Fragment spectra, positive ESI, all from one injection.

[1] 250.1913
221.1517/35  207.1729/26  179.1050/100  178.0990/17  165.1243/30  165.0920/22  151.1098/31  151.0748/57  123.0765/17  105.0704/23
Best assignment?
Formula candidates: C14H24N3O+ (score 0.26, explains 57%). Low-mass fragments fit 105.0704 C8H9+. Retention 382 s.

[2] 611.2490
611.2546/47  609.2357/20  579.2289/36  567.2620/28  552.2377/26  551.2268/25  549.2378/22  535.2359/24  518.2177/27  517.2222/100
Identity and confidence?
Mass differences fit CO2 to 567.2620, C2H4O2 to 551.2268. Retention 386 s.

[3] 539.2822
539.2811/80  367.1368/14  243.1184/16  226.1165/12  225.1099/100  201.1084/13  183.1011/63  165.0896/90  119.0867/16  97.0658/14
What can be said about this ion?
Formula candidates: C26H44NaO10+ (score 0.13, explains 85%). Low-mass fragments fit 97.0658 C6H9O+. Retention 394 s.

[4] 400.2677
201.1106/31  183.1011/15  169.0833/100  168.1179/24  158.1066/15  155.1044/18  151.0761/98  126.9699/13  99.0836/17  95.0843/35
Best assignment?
Best ion formula, uncertain: C21H38NO6+. Much of the strong signal is not assigned to this ion. Retention 379 s.

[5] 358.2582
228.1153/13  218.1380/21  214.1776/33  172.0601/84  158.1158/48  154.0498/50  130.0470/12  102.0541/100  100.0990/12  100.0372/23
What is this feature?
Likely formula C19H35NO5 ([M+H]+, ion C19H36NO5+). Retention 388 s.
Possible structures for C19H35NO5 [M+H]+ (probability): 4-amino-5-oxo-5-tetradecanoyloxypentanoic acid, CCCCCCCCCCCCCC(=O)OC(=O)C(N)CCC(=O)O: 6%; 2-(tetradecanoylamino)pentanedioic acid, CCCCCCCCCCCCCC(=O)NC(CCC(=O)O)C(=O)O: 4%; other: 90%
Fragment ions: 102.0541 C4H8NO2+; 154.0498 C7H8NO3+; 172.0601 C7H10NO4+; 218.1380 C10H20NO4+

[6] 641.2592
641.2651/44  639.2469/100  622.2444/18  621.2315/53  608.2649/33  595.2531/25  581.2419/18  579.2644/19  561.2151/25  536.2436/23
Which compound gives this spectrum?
Mass differences fit CH2O2 to 595.2531, C2H4O2 to 581.2419. Retention 400 s.

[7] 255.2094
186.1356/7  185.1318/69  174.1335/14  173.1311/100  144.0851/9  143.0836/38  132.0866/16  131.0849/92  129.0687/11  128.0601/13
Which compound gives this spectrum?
Formula candidates: C19H27+ (score 0.68, explains 44%). Under C19H27+: peaks explained: 185.1318 C14H17+, 173.1311 C13H17+, 131.0849 C10H11+, 129.0687 C10H9+. Retention 398 s.

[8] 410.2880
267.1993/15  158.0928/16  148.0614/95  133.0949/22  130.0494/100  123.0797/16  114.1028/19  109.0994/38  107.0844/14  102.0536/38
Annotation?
Likely formula C23H39NO5 ([M+H]+, ion C23H40NO5+). Likely class: Carboxylic acids and derivatives. Retention 385 s.
Fragment ions: 102.0536 C4H8NO2+; 107.0844 C8H11+; 123.0797 C8H11O+; 130.0494 C5H8NO3+; 148.0614 C5H10NO4+

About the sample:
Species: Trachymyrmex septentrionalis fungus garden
MS platform: maXis
Extract: dichloromethane-methanol 2:1
Material: fungus garden
Method: reverse phase C18, ESI positive, maXis Q-TOF
Latitude and longitude as deposited: 34.92 N, 79.35 W
Title: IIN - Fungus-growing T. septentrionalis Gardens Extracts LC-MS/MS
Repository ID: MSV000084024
